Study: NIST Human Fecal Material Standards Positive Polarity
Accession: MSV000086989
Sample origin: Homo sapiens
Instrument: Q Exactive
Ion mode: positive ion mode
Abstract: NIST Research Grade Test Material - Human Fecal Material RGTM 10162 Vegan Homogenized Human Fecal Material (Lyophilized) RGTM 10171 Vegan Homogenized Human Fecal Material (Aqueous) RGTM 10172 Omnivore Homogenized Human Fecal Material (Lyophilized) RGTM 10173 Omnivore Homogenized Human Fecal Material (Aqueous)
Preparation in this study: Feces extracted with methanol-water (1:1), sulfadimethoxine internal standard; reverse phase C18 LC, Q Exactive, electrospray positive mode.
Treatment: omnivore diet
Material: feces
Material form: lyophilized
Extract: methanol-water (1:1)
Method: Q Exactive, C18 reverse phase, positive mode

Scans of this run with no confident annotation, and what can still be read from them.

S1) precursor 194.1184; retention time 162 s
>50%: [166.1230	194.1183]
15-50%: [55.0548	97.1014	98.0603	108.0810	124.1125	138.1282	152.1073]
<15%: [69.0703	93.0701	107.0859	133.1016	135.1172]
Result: Likely formula C11H15NO2 ([M+H]+, ion C11H16NO2+). Confidence 0.74.
Fragment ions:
  55.0548 C4H7+ (loss of C7H9NO2)
  69.0703 C5H9+ (loss of C6H7NO2)
  93.0701 C7H9+ (loss of C4H7NO2)
  97.1014 C7H13+ (loss of C4H3NO2)
  98.0603 C5H8NO+ (loss of C6H8O)
  107.0859 C8H11+ (loss of C3H5NO2)
  108.0810 C7H10N+ (loss of C4H6O2)
  124.1125 C8H14N+ (loss of C3H2O2)
  133.1016 C10H13+ (loss of CH3NO2)
  135.1172 C10H15+ (loss of CHNO2)
  138.1282 C9H16N+ (loss of C2O2)
  152.1073 C9H14NO+ (loss of C2H2O)
  166.1230 C10H16NO+ (loss of CO)
  194.1183 C11H16NO2+ (precursor)

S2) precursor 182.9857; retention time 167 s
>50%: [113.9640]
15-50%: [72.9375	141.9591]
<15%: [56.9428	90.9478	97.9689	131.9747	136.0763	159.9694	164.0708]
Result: Reads as inorganic or metal-containing ion. Confidence 0.80.

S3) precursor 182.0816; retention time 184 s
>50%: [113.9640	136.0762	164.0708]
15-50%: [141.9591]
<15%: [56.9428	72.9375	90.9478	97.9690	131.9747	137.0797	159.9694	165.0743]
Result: Ion formula probably C9H12NO3+. Much of the strong signal is not assigned to this ion.

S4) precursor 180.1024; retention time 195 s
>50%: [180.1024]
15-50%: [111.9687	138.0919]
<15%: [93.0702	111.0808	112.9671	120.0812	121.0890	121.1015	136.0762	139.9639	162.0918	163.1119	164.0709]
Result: Ion formula probably C10H14NO2+. Confidence 0.81.
Fragment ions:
  93.0702 C7H9+ (loss of C3H5NO2)
  111.0808 C7H11O+ (loss of C3H3NO)
  120.0812 C8H10N+ (loss of C2H4O2)
  121.0890 C8H11N+•
  121.1015 C9H13+ (loss of CHNO2)
  136.0762 C8H10NO+ (loss of C2H4O)
  138.0919 C8H12NO+ (loss of C2H2O)
  162.0918 C10H12NO+ (loss of H2O)
  164.0709 C9H10NO2+ (loss of CH4)
  180.1024 C10H14NO2+ (precursor)

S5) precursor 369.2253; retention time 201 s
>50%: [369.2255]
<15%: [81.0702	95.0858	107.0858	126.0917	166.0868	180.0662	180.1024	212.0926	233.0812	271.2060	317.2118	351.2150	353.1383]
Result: Mass differences fit H2O to 351.2150. Low-mass fragments fit 126.0917 C7H12NO+, 107.0858 C8H11+, 95.0858 C7H11+, 81.0702 C6H9+. No confident formula. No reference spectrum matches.

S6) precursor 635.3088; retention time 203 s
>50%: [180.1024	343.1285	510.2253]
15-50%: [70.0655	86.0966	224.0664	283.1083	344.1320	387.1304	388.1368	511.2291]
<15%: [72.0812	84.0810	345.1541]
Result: Likely formula C34H42N4O8 ([M+H]+, ion C34H43N4O8+). Confidence 0.88.
Fragment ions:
  70.0655 C4H8N+
  72.0812 C4H10N+
  84.0810 C5H10N+
  86.0966 C5H12N+
  180.1024 C10H14NO2+
  224.0664 C9H10N3O4+
  283.1083 C16H15N2O3+
  343.1285 C18H19N2O5+
  387.1304 C18H19N4O6+
  510.2253 C27H32N3O7+ (loss of C7H11NO)

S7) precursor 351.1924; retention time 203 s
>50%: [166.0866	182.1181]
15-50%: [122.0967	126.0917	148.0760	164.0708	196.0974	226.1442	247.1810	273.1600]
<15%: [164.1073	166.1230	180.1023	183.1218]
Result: Ion formula probably C18H27N2O5+. A better scan would help confirm this. Confidence 0.81.
Fragment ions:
  122.0967 C8H12N+
  126.0917 C7H12NO+
  148.0760 C9H10NO+
  164.0708 C9H10NO2+ (loss of C9H17NO3)
  164.1073 C10H14NO+ (loss of C8H13NO4)
  166.0866 C9H12NO2+ (loss of C9H15NO3)
  166.1230 C10H16NO+ (loss of C8H11NO4)
  180.1023 C10H14NO2+ (loss of C8H13NO3)
  182.1181 C10H16NO2+ (loss of C8H11NO3)
  196.0974 C10H14NO3+ (loss of C8H13NO2)
  226.1442 C12H20NO3+ (loss of C6H7NO2)
  247.1810 C15H23N2O+ (loss of C3H4O4)
  273.1600 C16H21N2O2+ (loss of C2H6O3)

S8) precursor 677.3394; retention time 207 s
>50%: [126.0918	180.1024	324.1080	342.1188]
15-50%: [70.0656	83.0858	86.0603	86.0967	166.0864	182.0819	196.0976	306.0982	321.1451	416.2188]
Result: Low-mass fragments fit 126.0918 C7H12NO+, 86.0967 C5H12N+, 86.0603 C4H8NO+, 83.0858 C6H11+, 70.0656 C4H8N+. Possible markers: 86.0967 (leucine or isoleucine immonium), 70.0656 (proline immonium). No confident formula. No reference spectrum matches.

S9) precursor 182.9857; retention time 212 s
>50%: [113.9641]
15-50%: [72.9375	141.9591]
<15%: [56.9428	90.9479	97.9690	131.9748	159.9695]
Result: Reads as inorganic or metal-containing ion. Confidence 0.80.

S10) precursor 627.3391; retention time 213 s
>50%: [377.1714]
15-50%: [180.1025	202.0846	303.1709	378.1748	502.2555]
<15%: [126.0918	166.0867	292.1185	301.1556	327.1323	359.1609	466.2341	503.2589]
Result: Likely formula C33H46N4O8 ([M+H]+, ion C33H47N4O8+). A better scan would help confirm this. Confidence 0.71.
Fragment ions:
  126.0918 C7H12NO+
  166.0867 C9H12NO2+
  180.1025 C10H14NO2+
  292.1185 C15H18NO5+
  301.1556 C17H21N2O3+
  303.1709 C17H23N2O3+
  327.1323 C15H21NO7+•
  359.1609 C19H23N2O5+
  377.1714 C19H25N2O6+
  466.2341 C26H32N3O5+ (loss of C7H15NO3)
  502.2555 C26H36N3O7+ (loss of C7H11NO)

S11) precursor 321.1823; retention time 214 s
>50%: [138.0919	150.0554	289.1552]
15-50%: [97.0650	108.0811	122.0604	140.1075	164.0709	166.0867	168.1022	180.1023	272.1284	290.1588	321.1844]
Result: Mass differences fit CH4O to 289.1552. Ranked ion formulas (unconfirmed): C17H25N2O4+ (score 0.57, explains 93%). Under C17H25N2O4+: fragment formulas: 289.1552 C16H21N2O3+, 272.1284 C16H18NO3+, 180.1023 C10H14NO2+, 168.1022 C9H14NO2+, 166.0867 C9H12NO2+, 164.0709 C9H10NO2+, 150.0554 C8H8NO2+, 140.1075 C8H14NO+, 138.0919 C8H12NO+, 122.0604 C7H8NO+, 108.0811 C7H10N+, 97.0650 C6H9O+. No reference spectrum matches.

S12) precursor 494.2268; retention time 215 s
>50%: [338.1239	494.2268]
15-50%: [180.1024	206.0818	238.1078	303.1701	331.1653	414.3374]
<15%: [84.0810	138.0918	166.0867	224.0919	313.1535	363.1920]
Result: Likely formula C25H33N3O6 ([M+Na]+, ion C25H33N3NaO6+). Another ion of the same compound would help confirm this. Confidence 0.85.
Fragment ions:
  84.0810 C5H10N+
  138.0918 C8H12NO+
  166.0867 C9H12NO2+
  180.1024 C10H14NO2+
  206.0818 C11H12NO3+
  224.0919 C11H14NO4+
  238.1078 C12H16NO4+
  303.1701 C17H23N2O3+ (loss of C8H10NNaO3)
  313.1535 C16H22N2NaO3+ (loss of C9H11NO3)
  331.1653 C18H23N2O4+ (loss of C7H10NNaO2)
  338.1239 C17H19N2NaO4+•
  363.1920 C19H27N2O5+ (loss of C6H6NNaO)
  494.2268 C25H33N3NaO6+ (precursor)

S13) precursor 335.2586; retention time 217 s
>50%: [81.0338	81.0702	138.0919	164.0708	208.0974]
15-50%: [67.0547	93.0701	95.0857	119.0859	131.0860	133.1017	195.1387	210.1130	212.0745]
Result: Composition C21H35O3+; not identified further. Confidence 0.99.
Fragment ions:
  67.0547 C5H7+
  81.0338 C5H5O+
  81.0702 C6H9+
  93.0701 C7H9+
  95.0857 C7H11+
  119.0859 C9H11+
  131.0860 C10H11+
  133.1017 C10H13+
  195.1387 C12H19O2+ (loss of C9H16O)

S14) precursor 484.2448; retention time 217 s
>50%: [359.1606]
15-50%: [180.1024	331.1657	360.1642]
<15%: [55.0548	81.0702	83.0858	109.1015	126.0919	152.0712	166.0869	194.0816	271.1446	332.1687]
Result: Likely formula C26H33N3O6 ([M+H]+, ion C26H34N3O6+). Confidence 0.90.
Fragment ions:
  55.0548 C4H7+
  81.0702 C6H9+
  83.0858 C6H11+
  109.1015 C8H13+
  126.0919 C7H12NO+
  152.0712 C8H10NO2+
  166.0869 C9H12NO2+
  180.1024 C10H14NO2+
  194.0816 C10H12NO3+
  271.1446 C16H19N2O2+
  331.1657 C18H23N2O4+ (loss of C8H11NO2)
  359.1606 C19H23N2O5+ (loss of C7H11NO)

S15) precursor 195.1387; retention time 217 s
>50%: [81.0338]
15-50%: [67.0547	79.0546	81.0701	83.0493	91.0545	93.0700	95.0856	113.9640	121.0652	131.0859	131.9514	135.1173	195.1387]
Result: Likely formula C12H18O2 ([M+H]+, ion C12H19O2+). Confidence 0.75.
Fragment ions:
  67.0547 C5H7+ (loss of C7H12O2)
  79.0546 C6H7+ (loss of C6H12O2)
  81.0338 C5H5O+ (loss of C7H14O)
  81.0701 C6H9+ (loss of C6H10O2)
  83.0493 C5H7O+ (loss of C7H12O)
  91.0545 C7H7+ (loss of C5H12O2)
  93.0700 C7H9+ (loss of C5H10O2)
  95.0856 C7H11+ (loss of C5H8O2)
  121.0652 C8H9O+ (loss of C4H10O)
  131.0859 C10H11+ (loss of C2H8O2)
  135.1173 C10H15+ (loss of C2H4O2)
  195.1387 C12H19O2+ (precursor)

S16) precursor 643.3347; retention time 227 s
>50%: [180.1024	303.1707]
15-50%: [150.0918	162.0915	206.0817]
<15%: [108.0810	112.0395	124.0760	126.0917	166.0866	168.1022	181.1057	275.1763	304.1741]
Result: Low-mass fragments fit 150.0918 C9H12NO+, 126.0917 C7H12NO+, 124.0760 C7H10NO+, 112.0395 C5H6NO2+, 108.0810 C7H10N+. Ranked ion formulas (unconfirmed): C33H47N4O9+ (score 0.11, explains 100%). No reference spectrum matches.

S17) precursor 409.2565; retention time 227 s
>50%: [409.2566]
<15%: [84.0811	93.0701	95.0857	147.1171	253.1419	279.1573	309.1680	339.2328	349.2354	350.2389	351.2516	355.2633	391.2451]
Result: Ion formula probably C21H38NaO6+. Confidence 0.53.
Fragment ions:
  93.0701 C7H9+
  95.0857 C7H11+
  147.1171 C11H15+
  253.1419 C12H22NaO4+ (loss of C9H16O2)
  279.1573 C14H24NaO4+ (loss of C7H14O2)
  309.1680 C15H26NaO5+ (loss of C6H12O)
  349.2354 C19H34NaO4+ (loss of C2H4O2)
  351.2516 C19H36NaO4+ (loss of C2H2O2)
  391.2451 C21H36NaO5+ (loss of H2O)
  409.2566 C21H38NaO6+ (precursor)

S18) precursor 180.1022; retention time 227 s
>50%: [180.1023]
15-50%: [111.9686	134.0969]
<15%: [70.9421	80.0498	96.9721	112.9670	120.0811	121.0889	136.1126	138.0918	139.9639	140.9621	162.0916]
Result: Ion formula probably C10H14NO2+. Confidence 0.56.
Fragment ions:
  80.0498 C5H6N+ (loss of C5H8O2)
  120.0811 C8H10N+ (loss of C2H4O2)
  121.0889 C8H11N+•
  134.0969 C9H12N+ (loss of CH2O2)
  136.1126 C9H14N+ (loss of CO2)
  138.0918 C8H12NO+ (loss of C2H2O)
  162.0916 C10H12NO+ (loss of H2O)
  180.1023 C10H14NO2+ (precursor)

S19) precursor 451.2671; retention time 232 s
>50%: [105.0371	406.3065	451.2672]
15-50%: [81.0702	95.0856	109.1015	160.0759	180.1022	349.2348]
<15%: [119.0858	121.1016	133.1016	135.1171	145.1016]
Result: Low-mass fragments fit 145.1016 C11H13+, 135.1171 C10H15+, 133.1016 C10H13+, 121.1016 C9H13+, 119.0858 C9H11+, 109.1015 C8H13+, 95.0856 C7H11+, 81.0702 C6H9+. No confident formula. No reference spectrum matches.

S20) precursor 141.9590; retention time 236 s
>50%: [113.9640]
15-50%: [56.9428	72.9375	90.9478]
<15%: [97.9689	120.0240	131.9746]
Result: Reads as inorganic or metal-containing ion. Confidence 0.80.

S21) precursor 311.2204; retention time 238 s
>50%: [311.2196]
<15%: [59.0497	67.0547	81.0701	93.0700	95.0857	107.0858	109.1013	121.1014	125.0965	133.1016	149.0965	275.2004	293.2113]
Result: Mass differences fit H2O to 293.2113, 2 H2O to 275.2004. Low-mass fragments fit 149.0965 C10H13O+, 133.1016 C10H13+, 125.0965 C8H13O+, 121.1014 C9H13+, 109.1013 C8H13+, 107.0858 C8H11+, 95.0857 C7H11+, 93.0700 C7H9+, 81.0701 C6H9+, 67.0547 C5H7+, 59.0497 C3H7O+. No confident formula. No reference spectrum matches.

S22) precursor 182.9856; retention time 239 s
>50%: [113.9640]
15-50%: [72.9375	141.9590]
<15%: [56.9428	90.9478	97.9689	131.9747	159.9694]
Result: Reads as inorganic or metal-containing ion. Confidence 0.80.

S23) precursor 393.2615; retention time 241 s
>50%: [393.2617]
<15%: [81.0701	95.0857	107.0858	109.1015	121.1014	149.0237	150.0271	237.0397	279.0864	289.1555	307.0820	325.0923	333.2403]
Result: Likely formula C21H38O5 ([M+Na]+, ion C21H38NaO5+). A better scan would help confirm this. Confidence 0.90.
Fragment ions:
  81.0701 C6H9+
  95.0857 C7H11+
  107.0858 C8H11+
  109.1015 C8H13+
  121.1014 C9H13+
  333.2403 C19H34NaO3+ (loss of C2H4O2)
  393.2617 C21H38NaO5+ (precursor)

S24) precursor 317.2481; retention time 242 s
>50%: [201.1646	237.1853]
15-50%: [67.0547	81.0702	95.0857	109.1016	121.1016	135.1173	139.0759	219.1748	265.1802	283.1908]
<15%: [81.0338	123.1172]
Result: Likely formula C21H32O2 ([M+H]+, ion C21H33O2+). Confidence 0.83.
Fragment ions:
  67.0547 C5H7+
  81.0338 C5H5O+
  81.0702 C6H9+
  95.0857 C7H11+
  109.1016 C8H13+
  121.1016 C9H13+ (loss of C12H20O2)
  123.1172 C9H15+ (loss of C12H18O2)
  135.1173 C10H15+ (loss of C11H18O2)
  139.0759 C8H11O2+ (loss of C13H22)
  201.1646 C15H21+ (loss of C6H12O2)
  219.1748 C15H23O+ (loss of C6H10O)
  237.1853 C15H25O2+ (loss of C6H8)

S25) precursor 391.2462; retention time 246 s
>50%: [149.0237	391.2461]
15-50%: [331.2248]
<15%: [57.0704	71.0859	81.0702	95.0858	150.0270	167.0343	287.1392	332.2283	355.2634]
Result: Likely formula C21H36O5 ([M+Na]+, ion C21H36NaO5+). Confidence 0.89.
Fragment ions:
  57.0704 C4H9+
  71.0859 C5H11+
  81.0702 C6H9+
  95.0858 C7H11+
  149.0237 C8H5O3+
  167.0343 C8H7O4+
  331.2248 C19H32NaO3+ (loss of C2H4O2)
  391.2461 C21H36NaO5+ (precursor)
Candidates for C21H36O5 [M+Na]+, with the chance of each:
  0.10 1,2r-diacetoxy-4r-hydroxy-n-heptadeca-16-yne, C#CCCCCCCCCCCCC(O)CC(COC(C)=O)OC(C)=O
  0.10 [(2R,4R)-2-acetyloxy-1-hydroxyheptadec-16-yn-4-yl] acetate, C#CCCCCCCCCCCCC(CC(CO)OC(C)=O)OC(C)=O
  0.04 1,4r-diacetoxy-2r-hydroxy-n-heptadec-16-yne, C#CCCCCCCCCCCCC(CC(O)COC(C)=O)OC(C)=O
  0.76 something else

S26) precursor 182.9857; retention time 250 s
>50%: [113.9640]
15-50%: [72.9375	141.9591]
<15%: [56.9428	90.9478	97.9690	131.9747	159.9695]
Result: Reads as inorganic or metal-containing ion. Confidence 0.80.

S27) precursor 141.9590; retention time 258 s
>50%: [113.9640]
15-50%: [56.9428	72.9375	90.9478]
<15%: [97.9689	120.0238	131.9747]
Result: Reads as inorganic or metal-containing ion. Confidence 0.80.

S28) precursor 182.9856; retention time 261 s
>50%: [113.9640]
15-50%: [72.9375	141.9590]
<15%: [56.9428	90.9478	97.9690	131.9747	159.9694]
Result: Reads as inorganic or metal-containing ion. Confidence 0.80.

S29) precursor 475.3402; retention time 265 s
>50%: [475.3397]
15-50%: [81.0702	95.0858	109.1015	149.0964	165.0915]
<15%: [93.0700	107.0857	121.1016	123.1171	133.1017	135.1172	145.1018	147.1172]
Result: Likely formula C27H48O5 ([M+Na]+, ion C27H48NaO5+). Confidence 0.72.
Fragment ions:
  81.0702 C6H9+
  93.0700 C7H9+
  95.0858 C7H11+
  107.0857 C8H11+
  109.1015 C8H13+
  121.1016 C9H13+
  123.1171 C9H15+
  133.1017 C10H13+
  135.1172 C10H15+
  145.1018 C11H13+
  147.1172 C11H15+
  149.0964 C10H13O+
  165.0915 C10H13O2+
  475.3397 C27H48NaO5+ (precursor)
